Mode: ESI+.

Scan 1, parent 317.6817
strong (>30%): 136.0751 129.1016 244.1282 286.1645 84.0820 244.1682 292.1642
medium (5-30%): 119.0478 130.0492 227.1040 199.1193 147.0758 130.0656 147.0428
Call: By mass alone: 84.0820 C5H10N+. Often a marker: 84.0820 (lysine or pipecolate immonium); isomers are possible. Retention time: 115 s.

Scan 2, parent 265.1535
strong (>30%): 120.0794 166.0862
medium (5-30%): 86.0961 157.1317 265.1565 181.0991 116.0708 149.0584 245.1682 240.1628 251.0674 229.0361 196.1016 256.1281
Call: Ion formula probably C14H21N2O3+. Class: Carboxylic acids and derivatives. (p = 0.53). Retention time: 115 s.
Peak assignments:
  86.0961 C5H12N+
  116.0708 C5H10NO2+
  120.0794 C8H10N+
  149.0584 C9H9O2+
  157.1317 C8H17N2O+
  166.0862 C9H12NO2+
  265.1565 C14H21N2O3+ (precursor)
Ranked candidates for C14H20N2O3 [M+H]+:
  0.20 2-(5-aminopentanoylamino)-3-phenylpropanoic acid, NCCCCC(=O)NC(Cc1ccccc1)C(=O)O
  0.80 not listed

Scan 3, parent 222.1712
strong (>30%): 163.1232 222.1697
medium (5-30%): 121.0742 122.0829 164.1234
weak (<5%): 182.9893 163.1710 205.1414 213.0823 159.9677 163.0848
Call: Ion C11H20N5+, likely [M+H]+ of C11H19N5; structure open. A better scan would help confirm this. (p = 0.89). Retention time: 115 s.
Peak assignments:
  121.0742 C7H9N2+
  163.1232 C10H15N2+
  222.1697 C11H20N5+ (precursor)

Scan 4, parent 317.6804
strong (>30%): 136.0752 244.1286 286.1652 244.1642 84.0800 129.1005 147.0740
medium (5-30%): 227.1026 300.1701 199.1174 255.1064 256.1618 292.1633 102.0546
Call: By mass alone: 102.0546 C4H8NO2+, 84.0800 C5H10N+. Often a marker: 84.0800 (lysine or pipecolate immonium); isomers are possible. Retention time: 116 s.

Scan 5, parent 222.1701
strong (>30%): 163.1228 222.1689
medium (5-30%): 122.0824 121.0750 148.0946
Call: Ion C11H20N5+, likely [M+H]+ of C11H19N5; structure open. A better scan would help confirm this. (p = 0.89). Retention time: 116 s.
Peak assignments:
  121.0750 C7H9N2+
  163.1228 C10H15N2+
  222.1689 C11H20N5+ (precursor)

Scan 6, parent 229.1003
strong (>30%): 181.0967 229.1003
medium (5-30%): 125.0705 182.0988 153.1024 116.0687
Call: [M+H]+ of C10H16N2O2S; a weak lead is cyclo(methionylpropyl), CSCCC1NC(=O)C2CCCN2C1=O or something close to it. (p = 0.59). Retention time: 117 s.
Peak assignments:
  116.0687 C5H10NO2+
  125.0705 C6H9N2O+
  153.1024 C8H13N2O+
  181.0967 C9H13N2O2+
  229.1003 C10H17N2O2S+ (precursor)
Ranked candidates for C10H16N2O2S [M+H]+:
  0.59 cyclo(methionylpropyl), CSCCC1NC(=O)C2CCCN2C1=O
  0.41 not listed

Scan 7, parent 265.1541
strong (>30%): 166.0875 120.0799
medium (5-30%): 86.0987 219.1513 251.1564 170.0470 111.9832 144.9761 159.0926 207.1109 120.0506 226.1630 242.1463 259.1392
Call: Ion formula probably C14H21N2O3+. Class: Carboxylic acids and derivatives. (p = 0.58). Retention time: 117 s.
Peak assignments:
  120.0799 C8H10N+
  159.0926 C10H11N2+
  166.0875 C9H12NO2+
  207.1109 C11H15N2O2+

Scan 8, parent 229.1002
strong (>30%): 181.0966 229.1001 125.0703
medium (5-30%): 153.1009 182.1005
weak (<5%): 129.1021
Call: [M+H]+ of C10H16N2O2S; a weak lead is cyclo(methionylpropyl), CSCCC1NC(=O)C2CCCN2C1=O or something close to it. (p = 0.59). Retention time: 118 s.
Peak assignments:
  125.0703 C6H9N2O+
  129.1021 C6H13N2O+
  153.1009 C8H13N2O+
  181.0966 C9H13N2O2+
  229.1001 C10H17N2O2S+ (precursor)
Ranked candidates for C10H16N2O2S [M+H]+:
  0.59 cyclo(methionylpropyl), CSCCC1NC(=O)C2CCCN2C1=O
  0.41 not listed

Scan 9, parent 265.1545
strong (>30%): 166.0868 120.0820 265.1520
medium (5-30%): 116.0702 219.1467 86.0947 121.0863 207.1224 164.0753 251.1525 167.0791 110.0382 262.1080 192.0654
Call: Ion formula probably C14H21N2O3+. Class: Carboxylic acids and derivatives. (p = 0.60). Retention time: 118 s.
Peak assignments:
  86.0947 C5H12N+
  116.0702 C5H10NO2+
  120.0820 C8H10N+
  166.0868 C9H12NO2+
  192.0654 C10H10NO3+
  219.1467 C13H19N2O+
  265.1520 C14H21N2O3+ (precursor)
Ranked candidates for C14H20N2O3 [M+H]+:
  0.32 2-(5-aminopentanoylamino)-3-phenylpropanoic acid, NCCCCC(=O)NC(Cc1ccccc1)C(=O)O
  0.04 2-(4-aminopentanoylamino)-3-phenylpropanoic acid, CC(N)CCC(=O)NC(Cc1ccccc1)C(=O)O
  0.03 Valylphenylalanine, CC(C)C(N)C(=O)NC(Cc1ccccc1)C(=O)O
  0.61 not listed

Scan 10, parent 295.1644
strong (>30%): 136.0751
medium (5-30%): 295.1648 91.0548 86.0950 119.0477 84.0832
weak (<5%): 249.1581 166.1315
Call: [M+H]+ of C15H22N2O4; a weak lead is H-Tyr-Leu-OH, CC(C)CC(NC(=O)C(N)Cc1ccc(O)cc1)C(=O)O or something close to it. Class: Carboxylic acids and derivatives. (p = 0.58). Retention time: 118 s.
Peak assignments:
  86.0950 C5H12N+
  91.0548 C7H7+
  119.0477 C8H7O+
  136.0751 C8H10NO+
  249.1581 C14H21N2O2+
  295.1648 C15H23N2O4+ (precursor)

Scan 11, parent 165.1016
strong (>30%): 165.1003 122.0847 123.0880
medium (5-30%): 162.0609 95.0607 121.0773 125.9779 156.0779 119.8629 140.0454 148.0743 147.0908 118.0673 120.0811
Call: Ion C9H13N2O+, likely [M+H]+ of C9H12N2O; structure open. (p = 0.81). Retention time: 120 s.
Peak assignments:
  95.0607 C5H7N2+
  120.0811 C8H10N+
  121.0773 C7H9N2+
  147.0908 C9H11N2+
  148.0743 C9H10NO+
  165.1003 C9H13N2O+ (precursor)
Ranked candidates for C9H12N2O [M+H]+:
  0.05 7-methyl-3,4-dihydro-2H-pyrido[1,2-a]pyrimidin-3-ol, CC1=CN2CC(O)CN=C2C=C1
  0.04 Cc1cnc(CC2CO2)c(C)n1 (in silico)
  0.04 Cc1ncc(CC2CO2)nc1C (in silico)
  0.87 not listed

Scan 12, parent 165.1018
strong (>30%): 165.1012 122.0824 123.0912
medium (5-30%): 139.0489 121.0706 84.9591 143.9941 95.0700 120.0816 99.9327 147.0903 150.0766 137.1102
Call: Ion C9H13N2O+, likely [M+H]+ of C9H12N2O; structure open. Class: Diazines. A better scan would help confirm this. (p = 0.88). Retention time: 121 s.
Peak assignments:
  120.0816 C8H10N+
  123.0912 C7H11N2+
  147.0903 C9H11N2+
  165.1012 C9H13N2O+ (precursor)

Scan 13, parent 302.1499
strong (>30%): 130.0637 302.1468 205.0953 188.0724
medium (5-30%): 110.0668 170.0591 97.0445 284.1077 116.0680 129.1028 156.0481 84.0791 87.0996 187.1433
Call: Ion formula probably C16H20N3O3+. Retention time: 121 s.

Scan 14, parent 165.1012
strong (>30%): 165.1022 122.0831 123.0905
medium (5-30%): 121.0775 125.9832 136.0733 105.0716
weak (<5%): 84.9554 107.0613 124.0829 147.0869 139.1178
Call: Ion C9H13N2O+, likely [M+H]+ of C9H12N2O; structure open. A better scan would help confirm this. (p = 0.84). Retention time: 121 s.
Peak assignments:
  107.0613 C6H7N2+
  123.0905 C7H11N2+
  165.1022 C9H13N2O+ (precursor)

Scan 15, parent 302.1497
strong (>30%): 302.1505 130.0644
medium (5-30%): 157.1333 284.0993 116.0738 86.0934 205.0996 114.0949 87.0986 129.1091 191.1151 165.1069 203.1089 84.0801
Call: Ion formula probably C16H20N3O3+. Retention time: 122 s.

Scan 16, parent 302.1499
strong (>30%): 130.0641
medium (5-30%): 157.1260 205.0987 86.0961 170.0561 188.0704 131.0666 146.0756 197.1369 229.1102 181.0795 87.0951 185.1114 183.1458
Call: Ion formula probably C16H20N3O3+. (p = 0.60). Retention time: 122 s.
Peak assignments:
  86.0961 C5H12N+
  130.0641 C9H8N+
  170.0561 C6H8N3O3+
  188.0704 C11H10NO2+
  205.0987 C11H13N2O2+

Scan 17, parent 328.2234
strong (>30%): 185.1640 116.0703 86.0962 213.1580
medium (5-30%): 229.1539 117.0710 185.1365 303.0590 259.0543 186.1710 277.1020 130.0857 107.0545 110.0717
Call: [M+H]+ of C16H29N3O4; a weak lead is Ile-Val-Pro, CCC(C)C(N)C(=O)NC(C(=O)N1CCCC1C(=O)O)C(C)C or something close to it. Class: Carboxylic acids and derivatives. (p = 0.52). Retention time: 124 s.
Peak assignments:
  86.0962 C5H12N+
  110.0717 C5H8N3+
  116.0703 C5H10NO2+
  130.0857 C6H12NO2+
  185.1640 C10H21N2O+
  213.1580 C11H21N2O2+
  229.1539 C11H21N2O3+
Ranked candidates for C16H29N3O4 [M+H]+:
  0.29 Val-Leu-Pro, CC(C)CC(NC(=O)C(N)C(C)C)C(=O)N1CCCC1C(=O)O
  0.14 Val-Ile-Pro, CCC(C)C(NC(=O)C(N)C(C)C)C(=O)N1CCCC1C(=O)O
  0.06 Ile-Val-Pro, CCC(C)C(N)C(=O)NC(C(=O)N1CCCC1C(=O)O)C(C)C
  0.05 Leu-Val-Pro, CC(C)CC(N)C(=O)NC(C(=O)N1CCCC1C(=O)O)C(C)C
  0.46 not listed

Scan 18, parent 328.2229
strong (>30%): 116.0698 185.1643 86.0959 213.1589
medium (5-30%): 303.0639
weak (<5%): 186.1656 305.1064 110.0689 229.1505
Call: [M+H]+ of C16H29N3O4; a weak lead is Leu-Val-Pro, CC(C)CC(N)C(=O)NC(C(=O)N1CCCC1C(=O)O)C(C)C or something close to it. Class: Carboxylic acids and derivatives. (p = 0.52). Retention time: 125 s.
Peak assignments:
  86.0959 C5H12N+
  116.0698 C5H10NO2+
  185.1643 C10H21N2O+
  213.1589 C11H21N2O2+
Ranked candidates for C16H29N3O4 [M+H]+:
  0.10 Ile-Val-Pro, CCC(C)C(N)C(=O)NC(C(=O)N1CCCC1C(=O)O)C(C)C
  0.08 Val-Ile-Pro, CCC(C)C(NC(=O)C(N)C(C)C)C(=O)N1CCCC1C(=O)O
  0.06 Leu-Val-Pro, CC(C)CC(N)C(=O)NC(C(=O)N1CCCC1C(=O)O)C(C)C
  0.04 Val-Leu-Pro, CC(C)CC(NC(=O)C(N)C(C)C)C(=O)N1CCCC1C(=O)O
  0.72 not listed

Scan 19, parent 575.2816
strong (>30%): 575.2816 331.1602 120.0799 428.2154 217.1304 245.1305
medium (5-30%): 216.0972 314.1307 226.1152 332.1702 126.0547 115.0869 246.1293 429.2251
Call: Likely NC(=O)CCC(NC(=O)C1CCCN1C(=O)C1CCCN1C(=O)C(N)Cc1ccccc1)C(=O)NC(CO)C(=O)O or a close isomer (C27H38N6O8, [M+H]+). Class: Polypeptides. (p = 0.73). Retention time: 125 s.
Peak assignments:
  115.0869 C5H11N2O+
  120.0799 C8H10N+
  126.0547 C6H8NO2+
  216.0972 C8H14N3O4+
  226.1152 C5H16N5O5+
  245.1305 C19H17+
  246.1293 C18H16N+
  331.1602 C13H23N4O6+
  575.2816 C27H39N6O8+ (precursor)
Ranked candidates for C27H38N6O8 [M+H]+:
  0.73 NC(=O)CCC(NC(=O)C1CCCN1C(=O)C1CCCN1C(=O)C(N)Cc1ccccc1)C(=O)NC(CO)C(=O)O
  0.27 not listed

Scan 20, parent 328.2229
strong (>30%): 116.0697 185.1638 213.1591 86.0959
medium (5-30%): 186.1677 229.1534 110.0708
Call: [M+H]+ of C16H29N3O4; a weak lead is Leu-Val-Pro, CC(C)CC(N)C(=O)NC(C(=O)N1CCCC1C(=O)O)C(C)C or something close to it. Class: Carboxylic acids and derivatives. (p = 0.52). Retention time: 126 s.
Peak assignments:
  86.0959 C5H12N+
  110.0708 C5H8N3+
  116.0697 C5H10NO2+
  185.1638 C10H21N2O+
  213.1591 C11H21N2O2+
  229.1534 C11H21N2O3+
Ranked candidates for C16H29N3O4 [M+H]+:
  0.10 Ile-Val-Pro, CCC(C)C(N)C(=O)NC(C(=O)N1CCCC1C(=O)O)C(C)C
  0.08 Val-Ile-Pro, CCC(C)C(NC(=O)C(N)C(C)C)C(=O)N1CCCC1C(=O)O
  0.06 Leu-Val-Pro, CC(C)CC(N)C(=O)NC(C(=O)N1CCCC1C(=O)O)C(C)C
  0.04 Val-Leu-Pro, CC(C)CC(NC(=O)C(N)C(C)C)C(=O)N1CCCC1C(=O)O
  0.72 not listed

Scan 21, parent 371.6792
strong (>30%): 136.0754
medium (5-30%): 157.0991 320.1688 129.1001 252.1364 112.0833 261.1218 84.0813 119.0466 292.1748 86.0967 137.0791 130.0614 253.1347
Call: By mass alone: 86.0967 C5H12N+, 84.0813 C5H10N+. Retention time: 126 s.

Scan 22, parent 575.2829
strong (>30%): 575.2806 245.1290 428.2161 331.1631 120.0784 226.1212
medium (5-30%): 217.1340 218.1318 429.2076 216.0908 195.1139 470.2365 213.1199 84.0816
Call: [M+H]+ of C27H38N6O8; a weak lead is NC(=O)CCC(NC(=O)C1CCCN1C(=O)C1CCCN1C(=O)C(N)Cc1ccccc1)C(=O)NC(CO)C(=O)O or something close to it. Class: Polypeptides. A better scan would help confirm this. (p = 0.70). Retention time: 126 s.
Peak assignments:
  84.0816 C5H10N+
  195.1139 C10H15N2O2+
  213.1199 C5H17N4O5+
  217.1340 C13H17N2O+
  226.1212 C15H16NO+
  245.1290 C14H17N2O2+
  429.2076 C17H29N6O7+
  470.2365 C24H32N5O5+
  575.2806 C27H39N6O8+ (precursor)
Ranked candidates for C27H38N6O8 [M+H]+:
  0.70 NC(=O)CCC(NC(=O)C1CCCN1C(=O)C1CCCN1C(=O)C(N)Cc1ccccc1)C(=O)NC(CO)C(=O)O
  0.30 not listed

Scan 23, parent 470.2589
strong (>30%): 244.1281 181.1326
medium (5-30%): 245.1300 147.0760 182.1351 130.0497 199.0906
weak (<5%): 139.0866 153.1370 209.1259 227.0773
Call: Ion formula probably C21H36N5O7+. This ion alone may not settle the call. (p = 0.65). Retention time: 126 s.
Peak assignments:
  130.0497 C5H8NO3+
  139.0866 C7H11N2O+
  147.0760 C5H11N2O3+
  153.1370 C9H17N2+
  181.1326 C10H17N2O+
  227.0773 C8H11N4O4+
  244.1281 C10H18N3O4+

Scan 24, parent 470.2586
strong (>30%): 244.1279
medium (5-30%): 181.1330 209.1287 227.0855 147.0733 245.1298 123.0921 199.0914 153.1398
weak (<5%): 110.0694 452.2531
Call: Ion formula probably C21H36N5O7+. This ion alone may not settle the call. (p = 0.64). Retention time: 128 s.
Peak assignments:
  110.0694 C5H8N3+
  123.0921 C7H11N2+
  153.1398 C9H17N2+
  181.1330 C10H17N2O+
  199.0914 C5H15N2O6+
  209.1287 C11H17N2O2+
  244.1279 C10H18N3O4+
  452.2531 C21H34N5O6+

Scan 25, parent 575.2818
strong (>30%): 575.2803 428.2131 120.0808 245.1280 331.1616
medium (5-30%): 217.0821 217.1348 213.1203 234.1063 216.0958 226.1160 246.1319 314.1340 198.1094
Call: Likely NC(=O)CCC(NC(=O)C1CCCN1C(=O)C1CCCN1C(=O)C(N)Cc1ccccc1)C(=O)NC(CO)C(=O)O or a close isomer (C27H38N6O8, [M+H]+). Class: Polypeptides. (p = 0.73). Retention time: 128 s.
Peak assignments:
  120.0808 C8H10N+
  198.1094 C5H16N3O5+
  213.1203 C5H17N4O5+
  217.1348 C13H17N2O+
  245.1280 C14H17N2O2+
  314.1340 C13H20N3O6+
  575.2803 C27H39N6O8+ (precursor)
Ranked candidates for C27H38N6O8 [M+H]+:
  0.73 NC(=O)CCC(NC(=O)C1CCCN1C(=O)C1CCCN1C(=O)C(N)Cc1ccccc1)C(=O)NC(CO)C(=O)O
  0.27 not listed

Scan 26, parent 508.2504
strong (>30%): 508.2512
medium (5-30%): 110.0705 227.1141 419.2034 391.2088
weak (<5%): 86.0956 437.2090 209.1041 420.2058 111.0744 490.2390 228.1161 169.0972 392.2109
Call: Ion C22H34N7O7+, likely [M+H]+ of C22H33N7O7; structure open. Class: Polypeptides. (p = 0.89). Retention time: 128 s.
Peak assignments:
  86.0956 C5H12N+
  110.0705 C5H8N3+
  169.0972 C8H13N2O2+
  391.2088 C18H27N6O4+
  419.2034 C19H27N6O5+
  437.2090 C19H29N6O6+
  490.2390 C22H32N7O6+
  508.2512 C22H34N7O7+ (precursor)
Ranked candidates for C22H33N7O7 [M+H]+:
  0.12 CC(C)CC(NC(=O)CNC(=O)C1CCC(=O)N1)C(=O)NC(Cc1cnc[nH]1)C(=O)NC(C)C(=O)O (in silico)
  0.07 CCC(C)C(NC(=O)CNC(=O)C1CCC(=O)N1)C(=O)NC(Cc1cnc[nH]1)C(=O)NC(C)C(=O)O (in silico)
  0.81 not listed

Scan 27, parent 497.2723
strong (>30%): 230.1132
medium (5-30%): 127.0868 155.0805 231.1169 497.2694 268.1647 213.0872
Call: [M+H]+ of C22H36N6O7; a weak lead is CCC(C)C(NC(=O)C1CCCN1C(=O)CN)C(=O)N1CCCC1C(=O)NC(CC(N)=O)C(=O)O or something close to it. Class: Polypeptides. (p = 0.52). Retention time: 129 s.
Peak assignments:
  127.0868 C6H11N2O+
  155.0805 C7H11N2O2+
  230.1132 C9H16N3O4+
  268.1647 C13H22N3O3+
  497.2694 C22H37N6O7+ (precursor)
Ranked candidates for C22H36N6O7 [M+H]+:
  0.30 CCC(C)C(NC(=O)C1CCCN1C(=O)CN)C(=O)N1CCCC1C(=O)NC(CC(N)=O)C(=O)O
  0.10 CC(C)CC(NC(=O)C1CCCN1C(=O)CN)C(=O)N1CCCC1C(=O)NC(CC(N)=O)C(=O)O (in silico)
  0.60 not listed

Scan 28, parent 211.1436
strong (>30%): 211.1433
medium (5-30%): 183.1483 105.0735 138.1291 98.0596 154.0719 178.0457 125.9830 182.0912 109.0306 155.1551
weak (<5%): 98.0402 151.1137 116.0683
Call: [M+H]+ of C11H18N2O2; a weak lead is Cyclo(proline-leucine), CC(C)CC1NC(=O)C2CCCN2C1=O or something close to it. Retention time: 129 s.

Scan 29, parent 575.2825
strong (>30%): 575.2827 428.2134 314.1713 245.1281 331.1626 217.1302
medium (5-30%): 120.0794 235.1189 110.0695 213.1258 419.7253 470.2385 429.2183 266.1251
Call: Likely NC(=O)CCC(NC(=O)C1CCCN1C(=O)C1CCCN1C(=O)C(N)Cc1ccccc1)C(=O)NC(CO)C(=O)O or a close isomer (C27H38N6O8, [M+H]+). Class: Polypeptides. (p = 0.71). Retention time: 129 s.
Peak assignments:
  110.0695 C5H8N3+
  120.0794 C8H10N+
  213.1258 C15H17O+
  217.1302 C8H17N4O3+
  245.1281 C14H17N2O2+
  470.2385 C24H32N5O5+
  575.2827 C27H39N6O8+ (precursor)
Ranked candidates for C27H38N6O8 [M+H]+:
  0.71 NC(=O)CCC(NC(=O)C1CCCN1C(=O)C1CCCN1C(=O)C(N)Cc1ccccc1)C(=O)NC(CO)C(=O)O
  0.29 not listed

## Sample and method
Study organism: Escherichia coli
Instrument: maXis 4G
Sample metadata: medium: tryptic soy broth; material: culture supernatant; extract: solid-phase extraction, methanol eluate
Study: AMG Bloom Attack
Repository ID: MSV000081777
